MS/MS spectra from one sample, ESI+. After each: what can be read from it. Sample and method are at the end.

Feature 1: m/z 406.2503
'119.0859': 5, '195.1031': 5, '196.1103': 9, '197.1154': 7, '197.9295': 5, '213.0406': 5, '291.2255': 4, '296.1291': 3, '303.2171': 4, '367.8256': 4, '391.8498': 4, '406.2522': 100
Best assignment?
The ion is C30H32N+. A better scan would help confirm this. Elutes at 10.7 min.

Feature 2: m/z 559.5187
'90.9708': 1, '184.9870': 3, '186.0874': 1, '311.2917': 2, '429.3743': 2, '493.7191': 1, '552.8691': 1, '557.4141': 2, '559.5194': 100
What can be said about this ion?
The ion is C34H68N2NaO2+. Another ion of the same compound would help confirm this. Elutes at 11.8 min.

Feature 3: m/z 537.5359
'281.2963': 36 <C18H37N2+>, '282.2788': 78 <C18H36NO+>, '283.2825': 12, '299.3074': 37, '300.3088': 2, '537.5360': 100 <C34H69N2O2+ (precursor)>
Annotation?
Tentatively N-[2-(hexadecanoylamino)ethyl]hexadecanamide, CCCCCCCCCCCCCCCC(=O)NCCNC(=O)CCCCCCCCCCCCCCC or a related isomer (C34H68N2O2, [M+H]+). Class: Fatty Acyls. A better scan would help confirm this. Elutes at 11.9 min.
Chance of each structure for C34H68N2O2 [M+H]+: N-[2-(hexadecanoylamino)ethyl]hexadecanamide, CCCCCCCCCCCCCCCC(=O)NCCNC(=O)CCCCCCCCCCCCCCC (69%); other (31%)

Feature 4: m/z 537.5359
'281.2958': 12 <C18H37N2+>, '282.2802': 100 <C18H36NO+>, '283.2825': 24, '284.2882': 3, '299.3051': 20 <C18H39N2O+>, '537.5361': 34 <C34H69N2O2+ (precursor)>
What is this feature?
Tentatively N-[2-(hexadecanoylamino)ethyl]hexadecanamide, CCCCCCCCCCCCCCCC(=O)NCCNC(=O)CCCCCCCCCCCCCCC or a related isomer (C34H68N2O2, [M+H]+). Class: Fatty Acyls. Elutes at 13.3 min.
Chance of each structure for C34H68N2O2 [M+H]+: N-[2-(hexadecanoylamino)ethyl]hexadecanamide, CCCCCCCCCCCCCCCC(=O)NCCNC(=O)CCCCCCCCCCCCCCC (68%); other (32%)

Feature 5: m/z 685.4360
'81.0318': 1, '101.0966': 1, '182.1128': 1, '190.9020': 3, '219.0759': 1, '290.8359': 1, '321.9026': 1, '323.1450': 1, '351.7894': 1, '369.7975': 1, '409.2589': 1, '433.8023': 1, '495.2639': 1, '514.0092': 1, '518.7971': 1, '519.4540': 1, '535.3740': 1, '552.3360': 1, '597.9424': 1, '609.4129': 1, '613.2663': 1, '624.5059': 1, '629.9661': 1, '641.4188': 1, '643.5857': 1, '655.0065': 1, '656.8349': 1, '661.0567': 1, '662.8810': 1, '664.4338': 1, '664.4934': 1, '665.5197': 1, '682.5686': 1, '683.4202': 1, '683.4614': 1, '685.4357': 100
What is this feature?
The ion is C42H63NaO4P+. Another ion of the same compound would help confirm this. Elutes at 13.7 min.

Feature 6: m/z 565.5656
'281.2921': 16 <C18H37N2+>, '282.2791': 100 <C18H36NO+>, '283.2835': 19, '299.3047': 18 <C18H39N2O+>, '300.3087': 5, '309.3285': 16, '310.3105': 86 <C20H40NO+>, '311.3141': 30, '327.3370': 13 <C20H43N2O+>, '328.3430': 5, '565.5665': 74 <C36H73N2O2+ (precursor)>
Which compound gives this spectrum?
Likely N-[2-(hexadecanoylamino)ethyl]octadecanamide, CCCCCCCCCCCCCCCCCC(=O)NCCNC(=O)CCCCCCCCCCCCCCC or a close isomer (C36H72N2O2, [M+H]+). Class: Fatty Acyls. Elutes at 14.0 min.
Chance of each structure for C36H72N2O2 [M+H]+: N-[2-(hexadecanoylamino)ethyl]octadecanamide, CCCCCCCCCCCCCCCCCC(=O)NCCNC(=O)CCCCCCCCCCCCCCC (73%); other (27%)

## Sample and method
MS platform: maXis 4G
Run type: blank
Data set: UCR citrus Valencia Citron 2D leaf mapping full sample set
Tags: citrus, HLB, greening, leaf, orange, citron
